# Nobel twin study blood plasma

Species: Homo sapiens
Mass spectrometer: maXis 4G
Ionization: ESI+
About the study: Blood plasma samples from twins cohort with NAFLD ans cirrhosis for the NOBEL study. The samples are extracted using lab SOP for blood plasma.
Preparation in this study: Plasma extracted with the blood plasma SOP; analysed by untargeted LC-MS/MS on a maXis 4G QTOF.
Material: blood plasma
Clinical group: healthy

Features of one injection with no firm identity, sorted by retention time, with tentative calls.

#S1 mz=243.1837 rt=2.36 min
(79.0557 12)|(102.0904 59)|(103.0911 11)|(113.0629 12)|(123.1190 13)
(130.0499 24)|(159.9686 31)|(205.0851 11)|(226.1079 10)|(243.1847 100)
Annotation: No formula scored well. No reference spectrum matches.

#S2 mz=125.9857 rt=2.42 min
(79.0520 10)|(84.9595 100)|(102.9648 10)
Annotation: Probably not a sample metabolite as such: calcium adduct ion, CaC3H4NO2+. A better scan would help confirm this. (p = 0.81)

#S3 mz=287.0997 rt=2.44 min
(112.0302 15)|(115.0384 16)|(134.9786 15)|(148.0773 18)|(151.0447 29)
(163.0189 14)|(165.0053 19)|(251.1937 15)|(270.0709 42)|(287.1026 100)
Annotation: Small ions: 115.0384 C5H7O3+. No formula scored well. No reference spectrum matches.

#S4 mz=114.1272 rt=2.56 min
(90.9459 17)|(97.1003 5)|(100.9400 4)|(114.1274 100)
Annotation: Composition C7H16N+; not identified further. A better scan would help confirm this.

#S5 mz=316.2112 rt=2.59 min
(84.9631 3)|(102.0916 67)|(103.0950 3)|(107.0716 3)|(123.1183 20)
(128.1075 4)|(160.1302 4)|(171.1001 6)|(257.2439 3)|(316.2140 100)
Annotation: Small ions: 102.0916 C5H12NO+. Candidate ion formulas, none certain: C16H30NO5+ (score 0.11, explains 30%). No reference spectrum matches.

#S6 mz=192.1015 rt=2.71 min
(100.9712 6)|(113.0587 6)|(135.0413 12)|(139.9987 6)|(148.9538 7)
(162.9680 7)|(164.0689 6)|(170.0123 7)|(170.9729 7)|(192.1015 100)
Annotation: Ion formula probably C11H14NO2+. A better scan would help confirm this.

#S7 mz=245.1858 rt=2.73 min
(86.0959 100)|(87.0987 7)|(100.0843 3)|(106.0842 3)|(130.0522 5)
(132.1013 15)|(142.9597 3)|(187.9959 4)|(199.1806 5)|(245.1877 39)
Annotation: Tentatively Leucylleucine, CC(C)CC(N)C(=O)NC(CC(C)C)C(=O)O or a related isomer (C12H24N2O3, [M+H]+). Likely class: Carboxylic acids and derivatives. (p = 0.52).
Structure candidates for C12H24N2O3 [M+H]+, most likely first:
  Leucylleucine, CC(C)CC(N)C(=O)NC(CC(C)C)C(=O)O (52%)
  H-Leu-Ile-OH, CCC(C)C(NC(=O)C(N)CC(C)C)C(=O)O (5%)
  H-Ile-Leu-OH, CCC(C)C(N)C(=O)NC(CC(C)C)C(=O)O (4%)
  Isoleucylisoleucine, CCC(C)C(N)C(=O)NC(C(=O)O)C(C)CC (3%)
  something else (36%)
Annotated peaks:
  86.0959 = C5H12N+
  132.1013 = C6H14NO2+
  199.1806 = C11H23N2O+
  245.1877 = C12H25N2O3+ precursor

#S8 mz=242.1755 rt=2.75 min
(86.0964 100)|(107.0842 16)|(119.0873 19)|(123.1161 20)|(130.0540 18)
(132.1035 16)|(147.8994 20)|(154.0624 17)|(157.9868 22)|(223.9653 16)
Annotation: Ion formula probably C13H24NO3+. A better scan would help confirm this. Much of the strong signal is not assigned to this ion.

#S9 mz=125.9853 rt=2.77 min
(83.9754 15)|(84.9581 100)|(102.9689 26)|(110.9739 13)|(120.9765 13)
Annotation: Likely inorganic or metal-containing ion. (p = 0.65)

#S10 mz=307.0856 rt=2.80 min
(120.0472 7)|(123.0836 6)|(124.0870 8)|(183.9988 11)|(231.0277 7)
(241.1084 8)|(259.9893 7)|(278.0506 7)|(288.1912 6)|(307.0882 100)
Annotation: Small ions: 124.0870 C6H10N3+. No formula scored well. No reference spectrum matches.

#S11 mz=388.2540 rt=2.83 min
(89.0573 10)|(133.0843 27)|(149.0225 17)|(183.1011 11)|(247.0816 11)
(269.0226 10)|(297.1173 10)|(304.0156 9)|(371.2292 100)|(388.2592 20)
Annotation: Ion formula probably C16H38NO9+. A better scan would help confirm this.

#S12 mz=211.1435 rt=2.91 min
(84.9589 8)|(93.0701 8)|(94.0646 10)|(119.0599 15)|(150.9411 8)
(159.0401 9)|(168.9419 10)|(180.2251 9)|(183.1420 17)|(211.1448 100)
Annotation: Composition C11H19N2O2+; not identified further. A better scan would help confirm this.

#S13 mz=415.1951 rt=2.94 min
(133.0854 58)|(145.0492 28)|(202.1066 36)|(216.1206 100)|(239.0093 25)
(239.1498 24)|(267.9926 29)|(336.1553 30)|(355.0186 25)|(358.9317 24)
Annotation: Small ions: 145.0492 C6H9O4+, 133.0854 C6H13O3+. Commonly read as 133.0854 (polyethylene glycol unit), though other structures fit. No formula scored well. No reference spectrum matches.

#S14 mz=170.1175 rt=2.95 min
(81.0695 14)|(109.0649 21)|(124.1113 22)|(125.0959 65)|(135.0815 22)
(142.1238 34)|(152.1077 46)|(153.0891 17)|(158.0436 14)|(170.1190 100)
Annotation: Neutral losses: H2O to 152.1077, CH3NO to 125.0959, CH2O2 to 124.1113. Small ions: 125.0959 C8H13O+, 124.1113 C8H14N+, 109.0649 C7H9O+, 81.0695 C6H9+. No formula scored well. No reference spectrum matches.

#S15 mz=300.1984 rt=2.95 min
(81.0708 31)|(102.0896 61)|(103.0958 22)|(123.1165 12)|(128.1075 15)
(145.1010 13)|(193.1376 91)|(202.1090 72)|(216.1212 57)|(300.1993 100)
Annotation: Small ions: 123.1165 C9H15+. No formula scored well. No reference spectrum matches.
